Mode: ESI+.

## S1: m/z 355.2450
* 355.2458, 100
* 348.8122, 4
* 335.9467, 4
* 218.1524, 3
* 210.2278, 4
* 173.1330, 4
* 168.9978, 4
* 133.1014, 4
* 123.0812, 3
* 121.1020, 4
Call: Tentatively 11,12,13-trihydroxyoctadecanoic acid, CCCCCC(O)C(O)C(O)CCCCCCCCCC(=O)O or a related isomer (C18H36O5, [M+Na]+). Likely class: Fatty Acyls. Another ion of the same compound would help confirm this. (p = 0.51). tR 8.9 min.
Peaks: 355.2458 C18H36NaO5+ precursor; 173.1330 C13H17+; 133.1014 C10H13+; 123.0812 C8H11O+; 121.1020 C9H13+

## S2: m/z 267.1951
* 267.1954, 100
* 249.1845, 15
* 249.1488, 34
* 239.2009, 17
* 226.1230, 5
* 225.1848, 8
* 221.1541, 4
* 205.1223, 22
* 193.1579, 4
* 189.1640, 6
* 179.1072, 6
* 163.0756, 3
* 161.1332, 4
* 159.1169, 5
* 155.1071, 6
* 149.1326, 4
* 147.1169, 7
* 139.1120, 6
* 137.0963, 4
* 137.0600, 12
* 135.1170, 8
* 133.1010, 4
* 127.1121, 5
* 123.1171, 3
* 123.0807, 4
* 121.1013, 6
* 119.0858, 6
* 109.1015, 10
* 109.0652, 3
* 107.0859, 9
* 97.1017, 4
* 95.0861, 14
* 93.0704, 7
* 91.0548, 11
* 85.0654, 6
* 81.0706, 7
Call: Composition C16H27O3+; not identified further. (p = 0.99). tR 9.0 min.
Peaks: 267.1954 C16H27O3+ precursor; 249.1845 C16H25O2+ (H2O lost); 239.2009 C15H27O2+ (CO lost); 225.1848 C14H25O2+ (C2H2O lost); 221.1541 C14H21O2+ (C2H6O lost); 205.1223 C13H17O2+ (C3H10O lost); 189.1640 C14H21+ (C2H6O3 lost); 179.1072 C11H15O2+ (C5H12O lost); 161.1332 C12H17+; 155.1071 C9H15O2+; 149.1326 C11H17+; 147.1169 C11H15+; 139.1120 C9H15O+; 137.0963 C9H13O+; 137.0600 C8H9O2+; 135.1170 C10H15+; 133.1010 C10H13+; 127.1121 C8H15O+; 123.1171 C9H15+; 123.0807 C8H11O+; 121.1013 C9H13+; 119.0858 C9H11+; 109.1015 C8H13+; 109.0652 C7H9O+; 107.0859 C8H11+; 97.1017 C7H13+; 95.0861 C7H11+; 93.0704 C7H9+; 91.0548 C7H7+; 85.0654 C5H9O+; 81.0706 C6H9+

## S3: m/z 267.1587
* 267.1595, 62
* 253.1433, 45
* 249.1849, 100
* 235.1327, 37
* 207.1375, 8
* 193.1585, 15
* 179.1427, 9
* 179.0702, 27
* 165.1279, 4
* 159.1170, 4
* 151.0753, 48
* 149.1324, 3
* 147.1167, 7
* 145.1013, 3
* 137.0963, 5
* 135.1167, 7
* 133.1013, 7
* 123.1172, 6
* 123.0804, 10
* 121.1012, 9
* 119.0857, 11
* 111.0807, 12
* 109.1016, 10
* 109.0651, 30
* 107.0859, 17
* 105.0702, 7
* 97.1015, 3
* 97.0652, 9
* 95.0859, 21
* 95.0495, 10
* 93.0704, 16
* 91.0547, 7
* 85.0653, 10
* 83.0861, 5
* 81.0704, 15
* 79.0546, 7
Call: Composition C15H23O4+; not identified further. (p = 1.00). tR 9.1 min.
Peaks: 267.1595 C15H23O4+ precursor; 253.1433 C14H21O4+ (CH2 lost); 235.1327 C14H19O3+ (CH4O lost); 207.1375 C13H19O2+ (C2H4O2 lost); 193.1585 C13H21O+ (C2H2O3 lost); 179.1427 C12H19O+ (C3H4O3 lost); 179.0702 C10H11O3+ (C5H12O lost); 151.0753 C9H11O2+; 147.1167 C11H15+; 137.0963 C9H13O+; 135.1167 C10H15+; 133.1013 C10H13+; 123.1172 C9H15+; 123.0804 C8H11O+; 121.1012 C9H13+; 119.0857 C9H11+; 111.0807 C7H11O+; 109.1016 C8H13+; 109.0651 C7H9O+; 107.0859 C8H11+; 105.0702 C8H9+; 97.0652 C6H9O+; 95.0859 C7H11+; 95.0495 C6H7O+; 93.0704 C7H9+; 91.0547 C7H7+; 85.0653 C5H9O+; 83.0861 C6H11+; 81.0704 C6H9+; 79.0546 C6H7+

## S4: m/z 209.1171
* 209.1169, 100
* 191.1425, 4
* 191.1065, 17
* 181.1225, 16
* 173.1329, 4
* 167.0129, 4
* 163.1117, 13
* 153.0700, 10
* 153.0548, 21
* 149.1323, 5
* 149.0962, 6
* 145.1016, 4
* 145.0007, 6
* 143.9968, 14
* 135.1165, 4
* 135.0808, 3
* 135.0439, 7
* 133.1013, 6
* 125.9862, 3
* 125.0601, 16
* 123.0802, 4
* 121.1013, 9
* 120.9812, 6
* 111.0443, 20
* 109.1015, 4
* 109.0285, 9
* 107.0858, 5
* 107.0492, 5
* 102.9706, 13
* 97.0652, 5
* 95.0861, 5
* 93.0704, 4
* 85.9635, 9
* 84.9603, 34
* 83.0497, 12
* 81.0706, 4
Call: Composition C12H17O3+; not identified further. Possibly formed in the source. (p = 0.99). tR 9.2 min.
Peaks: 209.1169 C12H17O3+ precursor; 191.1065 C12H15O2+ (H2O lost); 181.1225 C11H17O2+ (CO lost); 163.1117 C11H15O+ (CH2O2 lost); 153.0548 C8H9O3+ (C4H8 lost); 149.0962 C10H13O+ (C2H4O2 lost); 145.1016 C11H13+ (CH2O2 + H2O lost); 135.1165 C10H15+ (C2H2O3 lost); 135.0808 C9H11O+ (C3H6O2 lost); 135.0439 C8H7O2+ (C4H10O lost); 133.1013 C10H13+ (C2H4O3 lost); 125.0601 C7H9O2+ (C5H8O lost); 123.0802 C8H11O+ (C4H6O2 lost); 121.1013 C9H13+ (C3H4O3 lost); 111.0443 C6H7O2+ (C6H10O lost); 109.1015 C8H13+; 109.0285 C6H5O2+; 107.0858 C8H11+; 107.0492 C7H7O+; 97.0652 C6H9O+; 95.0861 C7H11+; 93.0704 C7H9+; 83.0497 C5H7O+; 81.0706 C6H9+

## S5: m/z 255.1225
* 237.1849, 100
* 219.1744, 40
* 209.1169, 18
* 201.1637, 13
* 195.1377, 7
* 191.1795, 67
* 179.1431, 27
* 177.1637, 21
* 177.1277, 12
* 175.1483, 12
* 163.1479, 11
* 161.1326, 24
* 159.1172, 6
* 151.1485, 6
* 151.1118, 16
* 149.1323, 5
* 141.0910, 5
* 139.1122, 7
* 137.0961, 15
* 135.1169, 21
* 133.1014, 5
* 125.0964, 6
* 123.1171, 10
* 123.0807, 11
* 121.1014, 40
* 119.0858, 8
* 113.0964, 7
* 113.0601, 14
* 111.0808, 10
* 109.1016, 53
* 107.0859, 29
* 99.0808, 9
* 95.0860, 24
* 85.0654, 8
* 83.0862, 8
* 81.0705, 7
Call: Best ion formula, uncertain: C13H19O5+. (p = 0.65). tR 9.2 min.
Peaks: 209.1169 C12H17O3+ (CH2O2 lost); 177.1277 C12H17O+ (CH2O4 lost); 159.1172 C12H15+ (CH4O5 lost); 151.1118 C10H15O+; 149.1323 C11H17+; 141.0910 C8H13O2+; 139.1122 C9H15O+; 137.0961 C9H13O+; 135.1169 C10H15+; 133.1014 C10H13+; 125.0964 C8H13O+; 123.1171 C9H15+; 123.0807 C8H11O+; 121.1014 C9H13+; 119.0858 C9H11+; 113.0964 C7H13O+; 113.0601 C6H9O2+; 111.0808 C7H11O+; 109.1016 C8H13+; 107.0859 C8H11+; 99.0808 C6H11O+; 95.0860 C7H11+; 85.0654 C5H9O+; 83.0862 C6H11+; 81.0705 C6H9+

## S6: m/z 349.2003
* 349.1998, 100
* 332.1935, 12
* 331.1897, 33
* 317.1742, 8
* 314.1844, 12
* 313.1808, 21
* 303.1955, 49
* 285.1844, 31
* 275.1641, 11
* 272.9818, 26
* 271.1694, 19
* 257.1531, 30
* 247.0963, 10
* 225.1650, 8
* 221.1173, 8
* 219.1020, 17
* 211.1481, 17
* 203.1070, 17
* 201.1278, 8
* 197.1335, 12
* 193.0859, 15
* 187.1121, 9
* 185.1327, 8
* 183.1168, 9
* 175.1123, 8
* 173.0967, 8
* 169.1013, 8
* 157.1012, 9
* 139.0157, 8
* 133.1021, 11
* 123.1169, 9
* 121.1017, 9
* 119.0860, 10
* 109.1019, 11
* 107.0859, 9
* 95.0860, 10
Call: Likely formula C20H28O5 ([M+H]+, ion C20H29O5+). (p = 0.89). tR 9.3 min.
Peaks: 349.1998 C20H29O5+ precursor; 317.1742 C19H25O4+ (CH4O lost); 313.1808 C20H25O3+ (2 H2O lost); 303.1955 C19H27O3+ (CH2O2 lost); 285.1844 C19H25O2+ (CH2O2 + H2O lost); 275.1641 C17H23O3+ (C3H6O2 lost); 271.1694 C18H23O2+ (C2H6O3 lost); 257.1531 C17H21O2+ (C3H8O3 lost); 247.0963 C14H15O4+; 225.1650 C17H21+; 221.1173 C13H17O3+; 219.1020 C13H15O3+; 211.1481 C16H19+; 203.1070 C13H15O2+; 201.1278 C14H17O+; 197.1335 C15H17+; 193.0859 C11H13O3+; 187.1121 C13H15O+; 185.1327 C14H17+; 183.1168 C14H15+; 175.1123 C12H15O+; 173.0967 C12H13O+; 169.1013 C13H13+; 157.1012 C12H13+; 133.1021 C10H13+; 123.1169 C9H15+; 121.1017 C9H13+; 119.0860 C9H11+; 109.1019 C8H13+; 107.0859 C8H11+; 95.0860 C7H11+

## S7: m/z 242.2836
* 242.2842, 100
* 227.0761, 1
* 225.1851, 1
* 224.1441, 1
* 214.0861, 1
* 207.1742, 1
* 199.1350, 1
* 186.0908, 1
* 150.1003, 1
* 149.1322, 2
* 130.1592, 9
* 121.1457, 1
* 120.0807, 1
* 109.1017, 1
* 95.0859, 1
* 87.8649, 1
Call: Composition C16H36N+; not identified further. This scan alone may not settle the call. (p = 0.96). tR 9.4 min.
Peaks: 242.2842 C16H36N+ precursor; 130.1592 C8H20N+

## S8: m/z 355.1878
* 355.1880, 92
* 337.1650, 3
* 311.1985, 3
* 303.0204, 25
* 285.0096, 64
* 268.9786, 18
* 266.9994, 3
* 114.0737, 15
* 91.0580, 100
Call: Likely siloxane background ion. (p = 0.95). tR 9.7 min.

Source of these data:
Source given for the study: environmental samples
Instrument: Q Exactive
Material: seawater dissolved organic matter
Setting: surface seawater, pier
Method: acidic mobile phase
Project: 2D-DOM I
Keywords: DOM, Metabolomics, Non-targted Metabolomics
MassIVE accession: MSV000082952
